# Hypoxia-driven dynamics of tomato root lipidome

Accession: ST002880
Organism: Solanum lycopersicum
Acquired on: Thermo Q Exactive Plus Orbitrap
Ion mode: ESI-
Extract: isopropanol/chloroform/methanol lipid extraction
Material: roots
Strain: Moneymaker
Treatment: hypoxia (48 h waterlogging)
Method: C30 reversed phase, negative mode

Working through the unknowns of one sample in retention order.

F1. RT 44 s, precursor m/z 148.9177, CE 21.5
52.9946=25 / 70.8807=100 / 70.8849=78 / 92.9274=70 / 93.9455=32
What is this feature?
Reads as inorganic or metal-containing ion. Estimated probability 0.80.

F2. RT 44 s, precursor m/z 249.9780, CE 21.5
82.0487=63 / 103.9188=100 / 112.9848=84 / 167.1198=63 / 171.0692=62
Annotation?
Reads as inorganic or metal-containing ion. This scan alone may not settle the call. Estimated probability 0.78.

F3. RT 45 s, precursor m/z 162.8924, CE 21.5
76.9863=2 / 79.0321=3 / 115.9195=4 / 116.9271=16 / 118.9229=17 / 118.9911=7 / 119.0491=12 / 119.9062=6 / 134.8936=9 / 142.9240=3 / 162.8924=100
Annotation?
Reads as inorganic or metal-containing ion. Estimated probability 0.80.

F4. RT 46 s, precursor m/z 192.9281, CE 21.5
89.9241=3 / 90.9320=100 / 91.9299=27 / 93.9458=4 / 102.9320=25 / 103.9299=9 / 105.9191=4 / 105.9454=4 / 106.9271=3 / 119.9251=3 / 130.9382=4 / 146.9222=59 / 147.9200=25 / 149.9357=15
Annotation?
Reads as inorganic or metal-containing ion. Estimated probability 0.80.

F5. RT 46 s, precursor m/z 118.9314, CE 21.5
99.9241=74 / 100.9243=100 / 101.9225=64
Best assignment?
Reads as inorganic or metal-containing ion. Estimated probability 0.80. The spectrum may be mixed.

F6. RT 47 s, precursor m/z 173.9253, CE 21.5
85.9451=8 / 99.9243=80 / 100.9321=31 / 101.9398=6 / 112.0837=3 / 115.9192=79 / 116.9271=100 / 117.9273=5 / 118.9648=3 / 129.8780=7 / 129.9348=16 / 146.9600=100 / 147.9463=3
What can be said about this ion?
Reads as inorganic or metal-containing ion. Estimated probability 0.80.

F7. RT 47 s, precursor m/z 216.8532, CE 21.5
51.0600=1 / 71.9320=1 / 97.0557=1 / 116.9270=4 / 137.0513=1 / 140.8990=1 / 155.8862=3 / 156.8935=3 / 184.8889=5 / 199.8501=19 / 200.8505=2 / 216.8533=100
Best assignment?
Reads as inorganic or metal-containing ion. Estimated probability 0.80.

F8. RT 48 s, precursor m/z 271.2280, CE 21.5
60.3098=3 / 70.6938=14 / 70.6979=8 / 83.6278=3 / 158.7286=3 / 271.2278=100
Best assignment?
Best ion formula, uncertain: C16H31O3-. This scan alone may not settle the call.

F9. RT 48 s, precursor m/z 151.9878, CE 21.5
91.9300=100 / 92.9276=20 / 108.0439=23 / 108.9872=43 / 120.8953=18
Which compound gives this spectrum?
Reads as inorganic or metal-containing ion. Estimated probability 0.80.

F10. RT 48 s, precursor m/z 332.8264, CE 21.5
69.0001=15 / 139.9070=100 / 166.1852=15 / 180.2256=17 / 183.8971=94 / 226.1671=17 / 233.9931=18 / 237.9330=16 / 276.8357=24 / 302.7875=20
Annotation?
Reads as inorganic or metal-containing ion. Estimated probability 0.80.

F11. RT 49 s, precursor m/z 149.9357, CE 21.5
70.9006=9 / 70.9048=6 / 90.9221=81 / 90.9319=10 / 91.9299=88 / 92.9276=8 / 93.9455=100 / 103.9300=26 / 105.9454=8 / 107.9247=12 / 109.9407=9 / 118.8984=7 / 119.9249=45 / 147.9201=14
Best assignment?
Reads as inorganic or metal-containing ion. Estimated probability 0.80.

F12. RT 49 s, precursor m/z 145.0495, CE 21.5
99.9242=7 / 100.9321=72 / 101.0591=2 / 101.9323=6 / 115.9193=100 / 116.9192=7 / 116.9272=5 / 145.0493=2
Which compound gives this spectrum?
Reads as inorganic or metal-containing ion. Estimated probability 0.80. The spectrum may be mixed.

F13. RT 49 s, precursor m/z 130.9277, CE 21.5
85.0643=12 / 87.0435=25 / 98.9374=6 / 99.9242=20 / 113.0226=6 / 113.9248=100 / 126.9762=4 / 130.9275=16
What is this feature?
Reads as inorganic or metal-containing ion. Estimated probability 0.80. The spectrum may be mixed.

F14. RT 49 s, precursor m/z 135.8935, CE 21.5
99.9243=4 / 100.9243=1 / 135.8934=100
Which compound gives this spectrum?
Reads as inorganic or metal-containing ion. This scan alone may not settle the call. Estimated probability 0.78.

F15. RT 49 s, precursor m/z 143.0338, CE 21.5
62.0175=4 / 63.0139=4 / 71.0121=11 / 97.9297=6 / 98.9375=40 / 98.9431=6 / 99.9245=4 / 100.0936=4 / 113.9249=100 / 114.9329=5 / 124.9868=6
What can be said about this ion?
Reads as inorganic or metal-containing ion. Estimated probability 0.80. The spectrum may be mixed.

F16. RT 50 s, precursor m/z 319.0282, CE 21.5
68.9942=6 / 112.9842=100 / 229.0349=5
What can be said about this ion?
Best ion formula, uncertain: C9H12NaO11-. Another ion of the same compound would help confirm this.

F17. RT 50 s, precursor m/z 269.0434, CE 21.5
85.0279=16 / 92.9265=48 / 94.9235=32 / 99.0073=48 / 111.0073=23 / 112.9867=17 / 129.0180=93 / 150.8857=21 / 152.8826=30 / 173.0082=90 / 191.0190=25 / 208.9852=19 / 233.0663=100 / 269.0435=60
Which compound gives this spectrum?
Best ion formula, uncertain: C9H14ClO7-.

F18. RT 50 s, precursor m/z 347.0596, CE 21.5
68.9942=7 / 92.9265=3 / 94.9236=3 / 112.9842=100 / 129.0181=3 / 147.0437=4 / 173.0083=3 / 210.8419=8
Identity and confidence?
Best ion formula, uncertain: C11H14F3O9-. Another ion of the same compound would help confirm this.

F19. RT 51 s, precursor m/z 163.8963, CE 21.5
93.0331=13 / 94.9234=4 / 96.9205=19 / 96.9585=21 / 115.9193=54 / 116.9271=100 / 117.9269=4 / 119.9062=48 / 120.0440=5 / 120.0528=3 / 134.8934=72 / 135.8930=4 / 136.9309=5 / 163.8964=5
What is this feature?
Reads as inorganic or metal-containing ion. Estimated probability 0.80.

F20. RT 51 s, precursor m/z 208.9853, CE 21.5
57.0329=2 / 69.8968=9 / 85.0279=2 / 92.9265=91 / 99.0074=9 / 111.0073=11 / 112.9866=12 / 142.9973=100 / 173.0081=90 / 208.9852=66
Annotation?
Losses from the precursor: HCl to 173.0081, H3PO4 to 111.0073. No formula scored well. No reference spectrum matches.

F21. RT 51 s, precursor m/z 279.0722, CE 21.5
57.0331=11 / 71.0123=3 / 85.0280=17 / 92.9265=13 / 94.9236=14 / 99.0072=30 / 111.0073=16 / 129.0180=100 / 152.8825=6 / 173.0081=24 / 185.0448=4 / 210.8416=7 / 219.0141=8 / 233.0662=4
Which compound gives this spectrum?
The ion is C10H15O9-.

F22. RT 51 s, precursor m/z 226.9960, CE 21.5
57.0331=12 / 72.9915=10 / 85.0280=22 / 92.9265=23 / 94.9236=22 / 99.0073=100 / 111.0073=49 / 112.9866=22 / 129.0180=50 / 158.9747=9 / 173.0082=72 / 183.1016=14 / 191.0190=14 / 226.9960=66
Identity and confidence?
Best ion formula, uncertain: C6H8ClO7-. Another ion of the same compound would help confirm this.

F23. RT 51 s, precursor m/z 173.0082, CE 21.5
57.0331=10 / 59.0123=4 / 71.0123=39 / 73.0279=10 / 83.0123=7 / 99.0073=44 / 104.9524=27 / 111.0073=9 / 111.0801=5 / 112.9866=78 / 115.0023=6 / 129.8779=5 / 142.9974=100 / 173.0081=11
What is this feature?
Losses from the precursor: CH2O to 142.9974, C2H4O2 to 112.9866, C2H2O3 to 99.0073. No formula scored well. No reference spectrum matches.

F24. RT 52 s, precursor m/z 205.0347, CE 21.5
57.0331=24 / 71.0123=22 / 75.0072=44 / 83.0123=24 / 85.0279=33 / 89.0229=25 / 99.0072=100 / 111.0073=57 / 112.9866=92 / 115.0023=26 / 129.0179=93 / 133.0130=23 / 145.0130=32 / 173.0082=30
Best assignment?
Best ion formula, uncertain: C7H9O7-. Another ion of the same compound would help confirm this.

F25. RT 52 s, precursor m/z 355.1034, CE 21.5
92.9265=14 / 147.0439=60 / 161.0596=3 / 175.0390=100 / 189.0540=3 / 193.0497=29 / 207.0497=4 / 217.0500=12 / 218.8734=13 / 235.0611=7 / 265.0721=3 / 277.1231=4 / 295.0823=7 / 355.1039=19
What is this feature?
Likely 1-O-trans-cinnamoyl-beta-D-glucopyranose, O=C(C=Cc1ccccc1)OC1OC(CO)C(O)C(O)C1O or a close isomer (C15H18O7, [M+HCOO]-). Class: Cinnamic acids and derivatives. This scan alone may not settle the call. Estimated probability 0.77.
Chance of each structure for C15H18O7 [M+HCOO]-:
  0.40 1-O-trans-cinnamoyl-beta-D-glucopyranose, O=C(C=Cc1ccccc1)OC1OC(CO)C(O)C(O)C1O
  0.03 O=C(C=Cc1ccccc1)OCC(=O)C(O)C(O)C(O)CO
  0.57 other
Peak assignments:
  m/z 175.0390 C10H7O3-
  m/z 193.0497 C10H9O4-
  m/z 217.0500 C12H9O4-
  m/z 235.0611 C12H11O5-
  m/z 295.0823 C14H15O7- loss of C2H4O2
  m/z 355.1039 precursor

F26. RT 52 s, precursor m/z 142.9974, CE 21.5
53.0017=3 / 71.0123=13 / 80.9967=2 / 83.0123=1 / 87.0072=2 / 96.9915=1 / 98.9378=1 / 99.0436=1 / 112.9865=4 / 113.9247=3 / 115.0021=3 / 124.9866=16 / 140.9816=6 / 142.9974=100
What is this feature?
Losses from the precursor: H2O to 124.9866, CO to 115.0021, CH2O to 112.9865. No formula scored well. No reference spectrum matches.

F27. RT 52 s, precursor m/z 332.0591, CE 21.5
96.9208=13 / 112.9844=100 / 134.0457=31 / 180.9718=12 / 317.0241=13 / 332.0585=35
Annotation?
Reads as inorganic or metal-containing ion. Estimated probability 0.80.

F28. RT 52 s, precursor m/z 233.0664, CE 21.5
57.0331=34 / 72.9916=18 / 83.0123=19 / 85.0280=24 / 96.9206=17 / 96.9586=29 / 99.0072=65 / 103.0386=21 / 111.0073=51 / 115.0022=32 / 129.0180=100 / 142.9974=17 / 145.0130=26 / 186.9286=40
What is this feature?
Likely formula C9H14O7 ([M-H]-, ion C9H13O7-).

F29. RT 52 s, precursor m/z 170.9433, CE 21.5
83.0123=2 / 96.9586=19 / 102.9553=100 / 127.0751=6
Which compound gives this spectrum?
Reads as inorganic or metal-containing ion. Estimated probability 0.80.
